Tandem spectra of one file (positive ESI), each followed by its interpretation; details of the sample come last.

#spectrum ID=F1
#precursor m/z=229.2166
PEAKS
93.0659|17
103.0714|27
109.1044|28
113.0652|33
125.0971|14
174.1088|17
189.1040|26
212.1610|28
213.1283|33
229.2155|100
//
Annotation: Tentative composition C14H29O2+. Eluted at 509 s.

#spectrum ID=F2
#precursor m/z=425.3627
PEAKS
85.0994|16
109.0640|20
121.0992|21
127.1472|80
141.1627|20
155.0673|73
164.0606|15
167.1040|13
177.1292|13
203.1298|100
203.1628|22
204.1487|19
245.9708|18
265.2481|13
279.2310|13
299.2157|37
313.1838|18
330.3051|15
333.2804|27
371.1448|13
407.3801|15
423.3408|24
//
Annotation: Tentative composition C26H49O4+. Eluted at 545 s.

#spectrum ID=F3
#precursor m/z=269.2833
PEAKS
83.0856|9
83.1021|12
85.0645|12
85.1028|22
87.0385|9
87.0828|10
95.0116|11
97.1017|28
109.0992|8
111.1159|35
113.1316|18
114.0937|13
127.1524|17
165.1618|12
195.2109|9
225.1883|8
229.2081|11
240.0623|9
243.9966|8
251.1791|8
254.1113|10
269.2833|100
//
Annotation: Main product ions: 113.1316 C8H17+, 111.1159 C8H15+, 97.1017 C7H13+, 85.1028 C6H13+. A weak lead: FOH 18:1, C18H36O, [M+H]+. Eluted at 507 s.

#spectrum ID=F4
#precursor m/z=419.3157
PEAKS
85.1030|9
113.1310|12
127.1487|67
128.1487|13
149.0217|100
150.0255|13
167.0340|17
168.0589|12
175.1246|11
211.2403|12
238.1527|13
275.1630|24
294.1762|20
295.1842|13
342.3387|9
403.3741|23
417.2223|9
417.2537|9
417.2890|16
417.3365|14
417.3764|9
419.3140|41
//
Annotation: Likely formula C26H42O4 ([M+H]+, ion C26H43O4+). Class: Benzene and substituted derivatives. (p = 0.81). Eluted at 519 s.
Structure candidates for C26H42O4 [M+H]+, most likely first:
  Diisononyl phthalate, CC(C)CCCCCCOC(=O)c1ccccc1C(=O)OCCCCCCC(C)C: 11%
  Octyl decyl phthalate, CCCCCCCCCCOC(=O)c1ccccc1C(=O)OCCCCCCCC: 4%
  not listed: 85%

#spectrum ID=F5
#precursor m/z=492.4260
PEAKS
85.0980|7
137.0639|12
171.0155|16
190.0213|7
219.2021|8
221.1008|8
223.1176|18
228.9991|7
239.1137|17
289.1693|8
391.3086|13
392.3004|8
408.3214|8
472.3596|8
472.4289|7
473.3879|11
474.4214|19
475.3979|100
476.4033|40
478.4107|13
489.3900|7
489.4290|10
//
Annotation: Formula candidates: C27H58NO6+ (score 0.68, explains 65%). Top candidate: [M+NH4]+ of C27H54O6. Mass differences fit NH3 to 475.3979. Eluted at 513 s.

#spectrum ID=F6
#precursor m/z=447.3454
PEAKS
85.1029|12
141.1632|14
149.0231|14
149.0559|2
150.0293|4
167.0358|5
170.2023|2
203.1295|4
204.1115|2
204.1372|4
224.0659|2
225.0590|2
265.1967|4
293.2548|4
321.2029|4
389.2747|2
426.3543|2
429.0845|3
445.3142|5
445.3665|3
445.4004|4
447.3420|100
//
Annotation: The ion is C26H48NaO4+. Another ion of the same compound would help confirm this. Eluted at 545 s.

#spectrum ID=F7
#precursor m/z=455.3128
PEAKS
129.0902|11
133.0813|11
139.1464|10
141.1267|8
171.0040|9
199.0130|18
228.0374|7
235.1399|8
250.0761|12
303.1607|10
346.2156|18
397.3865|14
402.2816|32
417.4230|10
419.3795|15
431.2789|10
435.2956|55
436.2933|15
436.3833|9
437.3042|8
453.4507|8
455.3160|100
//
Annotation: Mass differences fit H2O to 437.3042. Low-mass fragments fit 139.1464 C10H19+. Eluted at 527 s.

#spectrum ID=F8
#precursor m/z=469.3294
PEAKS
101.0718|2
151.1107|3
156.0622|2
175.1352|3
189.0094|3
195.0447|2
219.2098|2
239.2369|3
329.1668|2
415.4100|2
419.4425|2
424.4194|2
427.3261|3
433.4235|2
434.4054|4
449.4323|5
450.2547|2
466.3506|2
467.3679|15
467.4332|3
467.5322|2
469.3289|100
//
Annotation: The ion is C28H46NaO4+. Another ion of the same compound would help confirm this. Eluted at 540 s.

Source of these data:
Mass spectrometer: maXis
Method: C18 reverse phase, ESI positive, maXis
Run type: blank
Dataset: Shiseido skin samples
Accession: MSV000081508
